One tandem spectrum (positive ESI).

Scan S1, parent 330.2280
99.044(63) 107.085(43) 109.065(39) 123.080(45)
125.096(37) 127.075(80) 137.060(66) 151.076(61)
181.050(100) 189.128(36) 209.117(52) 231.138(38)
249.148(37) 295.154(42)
Main product ions: 181.050 C9H9O4+, 151.076 C9H11O2+, 137.060 C8H9O2+, 127.075 C7H11O2+, 107.085 C8H11+, 99.044 C5H7O2+. C17H32NO5+; most likely C17H28O5 as [M+NH4]+. No structure assigned. RT 2.4 min.

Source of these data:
Species: Homo sapiens
Mass spectrometer: Q Exactive
Extract: ethanol-water (9:1)
Material: arm skin
Clinical group: healthy
Method: C18 positive ESI, Q Exactive
Title: Amerindians UrbanizationGradient
